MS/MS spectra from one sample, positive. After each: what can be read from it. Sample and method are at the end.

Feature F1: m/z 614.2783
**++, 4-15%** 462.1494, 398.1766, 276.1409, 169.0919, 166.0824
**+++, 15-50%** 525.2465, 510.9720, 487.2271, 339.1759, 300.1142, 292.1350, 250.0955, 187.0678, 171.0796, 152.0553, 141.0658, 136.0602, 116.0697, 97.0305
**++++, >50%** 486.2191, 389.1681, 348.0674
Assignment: Small ions: 141.0658 C6H9N2O2+, 116.0697 C5H10NO2+. RT 70 s.

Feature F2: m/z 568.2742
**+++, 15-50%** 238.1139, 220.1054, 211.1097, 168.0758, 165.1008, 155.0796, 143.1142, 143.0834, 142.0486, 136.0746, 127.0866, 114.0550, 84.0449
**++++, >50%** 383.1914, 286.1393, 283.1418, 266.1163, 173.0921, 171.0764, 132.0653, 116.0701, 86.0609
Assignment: Small ions: 171.0764 C7H11N2O3+, 132.0653 C5H10NO3+, 116.0701 C5H10NO2+, 114.0550 C5H8NO2+, 86.0609 C4H8NO+, 84.0449 C4H6NO+. Often a marker: 84.0449 (glutamate or glutamine fragment); isomers are possible. RT 102 s.

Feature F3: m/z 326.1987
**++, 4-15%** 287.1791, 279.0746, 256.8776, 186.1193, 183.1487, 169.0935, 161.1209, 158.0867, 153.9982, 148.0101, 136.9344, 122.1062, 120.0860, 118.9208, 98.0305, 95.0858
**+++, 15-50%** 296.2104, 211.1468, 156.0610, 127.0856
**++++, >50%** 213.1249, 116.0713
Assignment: Small ions: 116.0713 C5H10NO2+, 95.0858 C7H11+. RT 120 s.

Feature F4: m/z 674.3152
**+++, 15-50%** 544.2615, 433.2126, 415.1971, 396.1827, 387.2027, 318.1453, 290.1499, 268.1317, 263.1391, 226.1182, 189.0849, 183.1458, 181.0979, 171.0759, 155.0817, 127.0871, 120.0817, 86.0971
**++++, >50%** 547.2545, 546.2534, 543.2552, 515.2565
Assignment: Small ions: 171.0759 C7H11N2O3+, 127.0871 C6H11N2O+, 86.0971 C5H12N+. Often a marker: 86.0971 (leucine or isoleucine immonium); isomers are possible. RT 146 s.

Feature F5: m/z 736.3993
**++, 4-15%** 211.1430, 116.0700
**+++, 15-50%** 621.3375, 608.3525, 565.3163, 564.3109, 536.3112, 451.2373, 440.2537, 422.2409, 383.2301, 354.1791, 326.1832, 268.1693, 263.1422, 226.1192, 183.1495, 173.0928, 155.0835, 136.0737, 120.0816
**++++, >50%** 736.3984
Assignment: Small ions: 120.0816 C8H10N+, 116.0700 C5H10NO2+. Often a marker: 120.0816 (phenylalanine immonium); isomers are possible. RT 147 s.

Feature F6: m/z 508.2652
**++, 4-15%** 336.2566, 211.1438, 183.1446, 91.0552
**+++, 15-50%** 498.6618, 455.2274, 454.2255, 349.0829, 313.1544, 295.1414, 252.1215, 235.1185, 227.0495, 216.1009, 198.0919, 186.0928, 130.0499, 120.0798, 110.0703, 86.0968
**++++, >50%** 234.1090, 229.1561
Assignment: Small ions: 130.0499 C5H8NO3+, 110.0703 C5H8N3+, 86.0968 C5H12N+. Often a marker: 110.0703 (histidine immonium), 86.0968 (leucine or isoleucine immonium); isomers are possible. Candidate ion formulas, none certain: C25H38N3O8+ (79% of fragment height). RT 161 s.

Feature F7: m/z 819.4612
**++, 4-15%** 666.7833, 540.2638, 410.2112, 382.2158, 296.1985, 294.1919, 284.1238, 261.1072 [C10H17N2O6+], 198.1338, 197.1319 [C15H17+], 116.0728, 97.0291 [C5H5O2+], 86.0959 [C5H12N+], 84.0458
**+++, 15-50%** 509.2788, 508.2826 [C29H38N3O5+], 480.2820, 381.2147, 310.1409, 169.1340 [C9H17N2O+]
**++++, >50%** 409.2115, 213.1223
Assignment: Best ion formula, uncertain: C39H63N8O11+. RT 165 s.

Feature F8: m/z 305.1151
**++, 4-15%** 247.1041, 245.1304, 239.0541, 228.0621, 225.0335 [C9H9N2O3S+], 215.0760, 187.0880, 176.0950, 167.0863, 159.0100, 149.9420, 145.0312 [C6H9O2S+], 130.0616, 121.9905 [C2H4NO3S+], 121.0635, 118.0316 [C4H8NOS+], 117.0351, 96.9365, 88.0416, 87.9950
**+++, 15-50%** 100.0225
**++++, >50%** 146.0276 [C5H8NO2S+]
Assignment: C12H21N2O5S+; most likely C12H20N2O5S as [M+H]+. No structure assigned. A better scan would help confirm this. RT 169 s.

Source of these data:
Organism or sample type: Parabacteroides merdae
MS platform: maXis
Preparation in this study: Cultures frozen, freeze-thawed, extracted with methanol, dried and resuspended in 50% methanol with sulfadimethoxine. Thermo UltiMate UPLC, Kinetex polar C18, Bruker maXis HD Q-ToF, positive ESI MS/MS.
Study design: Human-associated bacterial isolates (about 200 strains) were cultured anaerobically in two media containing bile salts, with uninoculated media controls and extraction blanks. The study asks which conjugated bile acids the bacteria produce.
Extract: methanol
Material: bacterial culture
Strain: Parabacteroides merdae CL03T12C32
Medium: fecal culture medium with bile salts
Time: 72 h anaerobic incubation
Method: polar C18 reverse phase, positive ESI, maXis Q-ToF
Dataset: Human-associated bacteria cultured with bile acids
